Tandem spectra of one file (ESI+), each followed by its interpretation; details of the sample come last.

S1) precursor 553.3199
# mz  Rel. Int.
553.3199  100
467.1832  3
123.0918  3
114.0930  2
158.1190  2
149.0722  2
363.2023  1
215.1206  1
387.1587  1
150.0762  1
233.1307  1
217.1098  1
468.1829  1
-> The ion is C24H50NaO12+. Another ion of the same compound would help confirm this. Observed at 3.1 min.

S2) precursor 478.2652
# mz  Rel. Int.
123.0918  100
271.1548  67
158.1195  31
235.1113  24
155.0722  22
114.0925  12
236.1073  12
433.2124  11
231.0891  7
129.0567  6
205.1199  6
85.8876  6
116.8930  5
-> Low-mass fragments fit 158.1195 C8H16NO2+, 123.0918 C7H11N2+, 114.0925 C6H12NO+. Observed at 0.8 min.

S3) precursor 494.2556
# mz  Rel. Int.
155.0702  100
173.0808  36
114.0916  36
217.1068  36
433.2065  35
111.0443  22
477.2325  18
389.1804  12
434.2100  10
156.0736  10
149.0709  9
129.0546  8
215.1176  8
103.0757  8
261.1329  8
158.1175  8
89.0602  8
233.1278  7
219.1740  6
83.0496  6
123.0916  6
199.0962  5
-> Best ion formula, uncertain: C22H40NO11+. Observed at 4.4 min.
Fragment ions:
477.2325 C22H37O11+ (NH3 lost)
433.2065 C20H33O10+ (C2H7NO lost)
389.1804 C18H29O9+
261.1329 C12H21O6+
219.1740 C15H23O+
217.1068 C10H17O5+
199.0962 C10H15O4+
158.1175 C8H16NO2+
129.0546 C6H9O3+
111.0443 C6H7O2+
103.0757 C5H11O2+
89.0602 C4H9O2+
83.0496 C5H7O+

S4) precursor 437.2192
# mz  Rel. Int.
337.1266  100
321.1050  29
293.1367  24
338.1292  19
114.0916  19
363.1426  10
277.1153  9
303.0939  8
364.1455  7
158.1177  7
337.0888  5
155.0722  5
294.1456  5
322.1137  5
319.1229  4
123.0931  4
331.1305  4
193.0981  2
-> Likely formula C22H30N4O4 ([M+Na]+, ion C22H30N4NaO4+). Observed at 2.8 min.
Fragment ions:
363.1426 C18H20N4NaO3+ (C4H10O lost)
337.1266 C16H18N4NaO3+
293.1367 C15H18N4NaO+
277.1153 C12H18N2NaO4+
158.1177 C8H16NO2+
114.0916 C6H12NO+

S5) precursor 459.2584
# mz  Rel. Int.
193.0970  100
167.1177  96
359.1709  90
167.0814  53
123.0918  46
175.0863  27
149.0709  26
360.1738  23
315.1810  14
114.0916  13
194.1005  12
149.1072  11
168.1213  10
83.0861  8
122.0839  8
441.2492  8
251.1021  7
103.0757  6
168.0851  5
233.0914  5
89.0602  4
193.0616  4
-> Low-mass fragments fit 83.0861 C6H11+. Observed at 3.7 min.

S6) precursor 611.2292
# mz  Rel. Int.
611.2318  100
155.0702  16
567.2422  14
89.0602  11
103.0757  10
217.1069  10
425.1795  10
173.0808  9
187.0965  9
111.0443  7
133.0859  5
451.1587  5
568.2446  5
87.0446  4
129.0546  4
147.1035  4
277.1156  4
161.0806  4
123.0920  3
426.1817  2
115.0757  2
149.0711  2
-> Precursor loses CO2 to 567.2422. Low-mass fragments fit 123.0920 C7H11N2+, 89.0602 C4H9O2+, 87.0446 C4H7O2+. Candidate ion formulas, none certain: C24H39N2O16+ (score 0.12, explains 96%). Observed at 4.7 min.

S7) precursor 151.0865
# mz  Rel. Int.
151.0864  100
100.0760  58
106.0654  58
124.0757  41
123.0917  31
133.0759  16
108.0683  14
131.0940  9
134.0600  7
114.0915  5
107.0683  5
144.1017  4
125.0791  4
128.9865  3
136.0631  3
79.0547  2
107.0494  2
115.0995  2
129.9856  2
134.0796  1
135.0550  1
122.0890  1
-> Likely formula C8H10N2O ([M+H]+, ion C8H11N2O+). Observed at 0.6 min.
Fragment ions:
151.0864 C8H11N2O+ (precursor)
134.0600 C8H8NO+ (NH3 lost)
133.0759 C8H9N2+ (H2O lost)
124.0757 C7H10NO+ (HCN lost)
123.0917 C7H11N2+ (CO lost)
107.0494 C7H7O+ (CH4N2 lost)
106.0654 C7H8N+ (CH3NO lost)
79.0547 C6H7+ (C2H4N2O lost)

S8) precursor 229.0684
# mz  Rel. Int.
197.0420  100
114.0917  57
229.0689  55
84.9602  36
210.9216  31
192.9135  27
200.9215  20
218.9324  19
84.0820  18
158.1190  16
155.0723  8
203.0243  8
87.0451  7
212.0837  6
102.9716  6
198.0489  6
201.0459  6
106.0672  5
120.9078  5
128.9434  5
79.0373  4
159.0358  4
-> Precursor loses CH4O to 197.0420. Low-mass fragments fit 87.0451 C4H7O2+. Observed at 1.5 min.

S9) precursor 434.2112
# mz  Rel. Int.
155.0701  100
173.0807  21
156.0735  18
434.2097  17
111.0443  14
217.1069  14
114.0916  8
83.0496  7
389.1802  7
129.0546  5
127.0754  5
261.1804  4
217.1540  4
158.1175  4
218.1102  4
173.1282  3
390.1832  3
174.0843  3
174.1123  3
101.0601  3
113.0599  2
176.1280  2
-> Likely formula C20H32O10 ([M+H]+, ion C20H33O10+). What was isolated is the M+1 isotope of that ion. Observed at 0.4 min.

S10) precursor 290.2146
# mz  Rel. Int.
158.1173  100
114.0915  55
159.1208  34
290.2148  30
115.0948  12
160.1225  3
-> Likely formula C14H28N2O4 ([M+H]+, ion C14H29N2O4+). What was isolated is the M+1 isotope of that ion. Observed at 0.3 min.

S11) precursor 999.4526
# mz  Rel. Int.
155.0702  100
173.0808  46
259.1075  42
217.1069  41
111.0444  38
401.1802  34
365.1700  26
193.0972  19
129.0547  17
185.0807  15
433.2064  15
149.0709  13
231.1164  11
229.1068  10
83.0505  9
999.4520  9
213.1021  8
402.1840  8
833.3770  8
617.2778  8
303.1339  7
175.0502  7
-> Low-mass fragments fit 83.0505 C5H7O+. Observed at 5.3 min.

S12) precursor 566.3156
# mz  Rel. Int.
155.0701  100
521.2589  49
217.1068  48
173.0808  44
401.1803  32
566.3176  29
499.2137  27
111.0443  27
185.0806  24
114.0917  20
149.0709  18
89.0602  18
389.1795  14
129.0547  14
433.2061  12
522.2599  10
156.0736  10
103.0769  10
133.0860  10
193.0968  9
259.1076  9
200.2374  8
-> Precursor loses C2H7N to 521.2589. Low-mass fragments fit 103.0769 C5H11O2+, 89.0602 C4H9O2+. Observed at 4.2 min.

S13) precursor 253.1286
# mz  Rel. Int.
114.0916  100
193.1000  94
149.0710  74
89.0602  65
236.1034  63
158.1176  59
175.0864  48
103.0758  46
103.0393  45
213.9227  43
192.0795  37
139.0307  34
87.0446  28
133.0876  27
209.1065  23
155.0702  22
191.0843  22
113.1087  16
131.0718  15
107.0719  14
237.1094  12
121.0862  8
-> Precursor loses NH3 to 236.1034. Low-mass fragments fit 121.0862 C5H13O3+, 113.1087 C6H13N2+, 103.0393 C4H7O3+, 89.0602 C4H9O2+, 87.0446 C4H7O2+. Observed at 1.0 min.

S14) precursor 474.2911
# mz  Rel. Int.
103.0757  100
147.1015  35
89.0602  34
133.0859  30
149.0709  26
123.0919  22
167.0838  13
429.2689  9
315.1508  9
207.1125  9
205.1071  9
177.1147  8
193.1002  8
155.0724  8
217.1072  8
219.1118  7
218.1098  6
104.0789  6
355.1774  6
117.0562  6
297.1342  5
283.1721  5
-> Best ion formula, uncertain: C20H44NO11+. Observed at 2.9 min.
Fragment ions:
429.2689 C19H41O10+ (CH3NO lost)
217.1072 C10H17O5+
205.1071 C9H17O5+
193.1002 C15H13+
147.1015 C7H15O3+
133.0859 C6H13O3+
117.0562 C5H9O3+
103.0757 C5H11O2+
89.0602 C4H9O2+

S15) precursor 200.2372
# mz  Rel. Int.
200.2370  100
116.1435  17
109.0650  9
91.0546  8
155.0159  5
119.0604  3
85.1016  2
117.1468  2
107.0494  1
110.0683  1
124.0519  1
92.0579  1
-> The ion is C13H30N+. May be an in-source fragment. Observed at 3.8 min.

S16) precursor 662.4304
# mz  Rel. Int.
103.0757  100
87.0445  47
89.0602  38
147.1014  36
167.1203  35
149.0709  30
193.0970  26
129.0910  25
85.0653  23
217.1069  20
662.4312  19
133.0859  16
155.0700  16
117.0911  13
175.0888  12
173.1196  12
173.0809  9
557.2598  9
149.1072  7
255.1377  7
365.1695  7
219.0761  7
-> Best ion formula, uncertain: C30H64NO14+. Another ion of the same compound would help confirm this. Observed at 3.7 min.
Fragment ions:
662.4312 C30H64NO14+ (precursor)
255.1377 C17H19O2+
217.1069 C10H17O5+
147.1014 C7H15O3+
133.0859 C6H13O3+
129.0910 C7H13O2+
117.0911 C6H13O2+
103.0757 C5H11O2+
89.0602 C4H9O2+
87.0445 C4H7O2+
85.0653 C5H9O+

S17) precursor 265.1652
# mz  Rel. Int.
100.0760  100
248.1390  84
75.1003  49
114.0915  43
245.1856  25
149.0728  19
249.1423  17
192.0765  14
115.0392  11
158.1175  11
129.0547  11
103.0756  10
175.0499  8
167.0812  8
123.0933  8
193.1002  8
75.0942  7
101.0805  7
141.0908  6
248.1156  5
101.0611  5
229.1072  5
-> Precursor loses NH3 to 248.1390. Low-mass fragments fit 123.0933 C7H11N2+, 101.0611 C5H9O2+. Observed at 2.9 min.

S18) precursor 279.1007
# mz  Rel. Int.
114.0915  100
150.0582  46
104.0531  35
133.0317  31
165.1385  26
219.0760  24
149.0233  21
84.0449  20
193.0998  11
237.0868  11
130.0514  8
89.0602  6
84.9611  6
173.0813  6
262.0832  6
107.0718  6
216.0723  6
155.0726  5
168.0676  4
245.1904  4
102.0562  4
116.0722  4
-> Likely gamma-Glutamylmethionine, CSCCC(NC(=O)CCC(N)C(=O)O)C(=O)O or a close isomer (C10H18N2O5S, [M+H]+). Observed at 0.6 min.
Fragment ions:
193.0998 C7H17N2O2S+ (C3H2O3 lost)
168.0676 C8H10NO3+
150.0582 C5H12NO2S+
149.0233 C8H5O3+
133.0317 C5H9O2S+
130.0514 C5H8NO3+
114.0915 C6H12NO+
107.0718 C4H11O3+
104.0531 C4H10NS+
89.0602 C4H9O2+
84.0449 C4H6NO+
Possible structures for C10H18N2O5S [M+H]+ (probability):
gamma-Glutamylmethionine, CSCCC(NC(=O)CCC(N)C(=O)O)C(=O)O 28%
none of these 72%

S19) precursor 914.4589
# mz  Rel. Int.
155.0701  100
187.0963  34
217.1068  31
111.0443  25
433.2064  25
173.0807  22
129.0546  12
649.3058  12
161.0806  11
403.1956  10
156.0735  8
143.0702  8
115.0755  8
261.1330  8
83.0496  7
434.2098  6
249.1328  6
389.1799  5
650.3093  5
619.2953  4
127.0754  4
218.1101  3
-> Likely formula C41H68O21 ([M+NH4]+, ion C41H72NO21+). Observed at 5.3 min.
Fragment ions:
649.3058 C30H49O15+
433.2064 C20H33O10+
403.1956 C19H31O9+
389.1799 C18H29O9+
261.1330 C12H21O6+
249.1328 C11H21O6+
217.1068 C10H17O5+
187.0963 C9H15O4+
161.0806 C7H13O4+
143.0702 C7H11O3+
129.0546 C6H9O3+
115.0755 C6H11O2+
111.0443 C6H7O2+
83.0496 C5H7O+

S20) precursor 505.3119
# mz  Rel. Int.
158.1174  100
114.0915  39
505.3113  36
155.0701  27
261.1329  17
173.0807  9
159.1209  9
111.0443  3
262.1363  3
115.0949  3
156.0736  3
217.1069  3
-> Best ion formula, uncertain: C24H45N2O9+. Observed at 0.8 min.
Fragment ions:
505.3113 C24H45N2O9+ (precursor)
261.1329 C12H21O6+
158.1174 C8H16NO2+
114.0915 C6H12NO+

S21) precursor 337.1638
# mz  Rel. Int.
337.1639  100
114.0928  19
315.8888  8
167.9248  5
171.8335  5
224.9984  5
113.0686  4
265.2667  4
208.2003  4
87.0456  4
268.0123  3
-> Low-mass fragments fit 114.0928 C6H12NO+, 87.0456 C4H7O2+. Observed at 1.0 min.

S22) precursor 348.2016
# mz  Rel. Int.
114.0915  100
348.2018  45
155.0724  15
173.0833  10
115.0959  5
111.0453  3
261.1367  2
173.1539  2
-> Candidate ion formulas, none certain: C16H30NO7+ (score 0.55, explains 91%). Observed at 1.5 min.

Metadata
Source: Homo sapiens
Instrument: Q Exactive
Study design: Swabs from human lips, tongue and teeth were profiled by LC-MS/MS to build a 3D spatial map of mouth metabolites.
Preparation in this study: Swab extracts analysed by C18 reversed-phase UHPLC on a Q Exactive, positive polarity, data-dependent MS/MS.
Material: mouth swab
Method: C18 RP-UHPLC, Q Exactive, positive mode
Study: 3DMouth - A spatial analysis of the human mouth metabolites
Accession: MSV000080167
